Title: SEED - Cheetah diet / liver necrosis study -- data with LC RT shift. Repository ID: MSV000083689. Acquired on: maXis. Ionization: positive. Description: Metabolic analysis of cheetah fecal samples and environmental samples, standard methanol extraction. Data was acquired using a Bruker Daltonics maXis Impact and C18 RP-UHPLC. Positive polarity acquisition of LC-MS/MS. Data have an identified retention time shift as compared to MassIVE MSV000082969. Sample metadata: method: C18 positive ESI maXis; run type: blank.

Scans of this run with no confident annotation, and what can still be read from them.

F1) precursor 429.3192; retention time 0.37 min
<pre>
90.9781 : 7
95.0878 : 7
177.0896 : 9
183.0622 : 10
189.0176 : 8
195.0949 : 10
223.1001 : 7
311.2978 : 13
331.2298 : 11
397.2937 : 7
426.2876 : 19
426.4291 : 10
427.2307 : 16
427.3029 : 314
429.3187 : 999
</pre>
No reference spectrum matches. No confident formula.

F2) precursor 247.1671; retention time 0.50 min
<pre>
83.0606 : 41 <C4H7N2+>
107.0602 : 91 <C6H7N2+>
124.0870 : 999 <C6H10N3+>
125.0913 : 83
148.0868 : 400 <C8H10N3+>
149.0908 : 30
165.1119 : 142
189.1130 : 28
</pre>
Best ion formula, uncertain: C12H19N6+.

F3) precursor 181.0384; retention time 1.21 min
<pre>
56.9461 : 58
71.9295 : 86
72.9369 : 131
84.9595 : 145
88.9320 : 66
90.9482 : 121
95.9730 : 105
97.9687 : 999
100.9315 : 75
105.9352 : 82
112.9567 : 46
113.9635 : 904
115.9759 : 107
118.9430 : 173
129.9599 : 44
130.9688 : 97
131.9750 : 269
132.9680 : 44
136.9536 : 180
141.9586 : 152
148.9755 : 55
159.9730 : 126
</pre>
Likely inorganic or metal-containing ion.

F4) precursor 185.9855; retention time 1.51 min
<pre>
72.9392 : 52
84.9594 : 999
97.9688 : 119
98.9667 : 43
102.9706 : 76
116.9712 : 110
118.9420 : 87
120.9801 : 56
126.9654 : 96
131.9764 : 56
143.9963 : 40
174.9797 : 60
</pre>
Likely inorganic or metal-containing ion.

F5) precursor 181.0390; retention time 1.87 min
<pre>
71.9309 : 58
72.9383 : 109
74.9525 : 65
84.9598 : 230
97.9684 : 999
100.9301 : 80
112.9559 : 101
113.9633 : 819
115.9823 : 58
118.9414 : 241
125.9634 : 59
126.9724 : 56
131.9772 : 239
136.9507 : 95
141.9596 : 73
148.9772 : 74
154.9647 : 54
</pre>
Likely inorganic or metal-containing ion.

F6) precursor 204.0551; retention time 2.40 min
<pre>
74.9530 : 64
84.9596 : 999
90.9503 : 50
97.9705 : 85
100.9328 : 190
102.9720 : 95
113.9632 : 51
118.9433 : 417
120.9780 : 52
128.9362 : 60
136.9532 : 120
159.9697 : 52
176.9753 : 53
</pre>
Likely inorganic or metal-containing ion.

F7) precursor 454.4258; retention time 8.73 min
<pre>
71.0868 : 114
79.0548 : 29
85.1006 : 72 <C6H13+>
121.1012 : 131 <C9H13+>
138.1281 : 793 <C9H16N+>
139.1298 : 82
149.0952 : 27
166.1225 : 625 <C10H16NO+>
167.1246 : 100
184.0778 : 22
184.1334 : 747 <C10H18NO2+>
185.1376 : 140
268.2991 : 259 <C18H38N+>
269.3004 : 63
270.2806 : 22
270.3159 : 999 <C18H40N+>
271.3189 : 290
408.4216 : 250 <C27H54NO+>
409.4232 : 108
436.4151 : 262 <C28H54NO2+>
437.3811 : 26
437.4198 : 104
</pre>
Tentatively 10-(octadecylamino)-10-oxodecanoic acid, CCCCCCCCCCCCCCCCCCNC(=O)CCCCCCCCC(=O)O or a related isomer (C28H55NO3, [M+H]+).
Candidates for C28H55NO3 [M+H]+, with the chance of each: 10-(octadecylamino)-10-oxodecanoic acid, CCCCCCCCCCCCCCCCCCNC(=O)CCCCCCCCC(=O)O 0.69 | none of these 0.31

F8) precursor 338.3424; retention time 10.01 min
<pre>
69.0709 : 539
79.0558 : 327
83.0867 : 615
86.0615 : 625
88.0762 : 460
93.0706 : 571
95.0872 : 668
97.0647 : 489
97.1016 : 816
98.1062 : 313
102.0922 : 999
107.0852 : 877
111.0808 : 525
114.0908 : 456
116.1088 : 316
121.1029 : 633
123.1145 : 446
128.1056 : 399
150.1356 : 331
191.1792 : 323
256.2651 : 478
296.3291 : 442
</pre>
Ion C22H44NO+, likely [M+H]+ of C22H43NO; structure open.

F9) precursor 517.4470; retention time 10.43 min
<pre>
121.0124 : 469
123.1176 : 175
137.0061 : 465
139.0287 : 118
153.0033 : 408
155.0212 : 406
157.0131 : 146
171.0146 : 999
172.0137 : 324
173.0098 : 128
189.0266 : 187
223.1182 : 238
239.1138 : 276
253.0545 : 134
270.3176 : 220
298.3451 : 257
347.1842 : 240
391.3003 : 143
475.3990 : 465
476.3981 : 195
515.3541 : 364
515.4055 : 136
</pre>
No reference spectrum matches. No confident formula. Mass differences fit C3H6 to 475.3990.

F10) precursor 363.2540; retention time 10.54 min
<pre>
121.0276 : 79 <C7H5O2+>
149.0237 : 999 <C8H5O3+>
150.0286 : 63
251.0472 : 120
</pre>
Likely Diheptyl phthalate, CCCCCCCOC(=O)c1ccccc1C(=O)OCCCCCCC or a close isomer (C22H34O4, [M+H]+).
Candidates for C22H34O4 [M+H]+, with the chance of each: Diheptyl phthalate, CCCCCCCOC(=O)c1ccccc1C(=O)OCCCCCCC 0.36 | Diisoheptyl phthalate, CC(C)CCCCOC(=O)c1ccccc1C(=O)OCCCCC(C)C 0.08 | 2-O-heptan-4-yl 1-O-heptyl benzene-1,2-dicarboxylate, CCCCCCCOC(=O)c1ccccc1C(=O)OC(CCC)CCC 0.05 | 2-O-heptan-3-yl 1-O-heptyl benzene-1,2-dicarboxylate, CCCCCCCOC(=O)c1ccccc1C(=O)OC(CC)CCCC 0.05 | 2-tetradecoxycarbonylbenzoic acid, CCCCCCCCCCCCCCOC(=O)c1ccccc1C(=O)O 0.05 | none of these 0.41

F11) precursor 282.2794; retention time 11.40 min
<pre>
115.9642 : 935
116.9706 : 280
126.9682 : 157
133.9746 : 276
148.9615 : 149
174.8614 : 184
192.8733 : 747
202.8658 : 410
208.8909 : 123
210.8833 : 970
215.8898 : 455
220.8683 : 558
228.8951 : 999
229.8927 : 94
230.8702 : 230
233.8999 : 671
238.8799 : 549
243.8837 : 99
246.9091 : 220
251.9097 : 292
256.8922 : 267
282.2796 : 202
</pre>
Best ion formula, uncertain: C18H36NO+. May be an in-source fragment. Some main peaks are unassigned, so the spectrum may be mixed.

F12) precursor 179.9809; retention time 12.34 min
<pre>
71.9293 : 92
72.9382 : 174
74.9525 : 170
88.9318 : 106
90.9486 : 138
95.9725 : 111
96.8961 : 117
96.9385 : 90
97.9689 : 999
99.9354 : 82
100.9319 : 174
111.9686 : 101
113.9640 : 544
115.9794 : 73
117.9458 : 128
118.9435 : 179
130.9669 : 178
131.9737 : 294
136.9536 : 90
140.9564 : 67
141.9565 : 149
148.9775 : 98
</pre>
Likely inorganic or metal-containing ion.
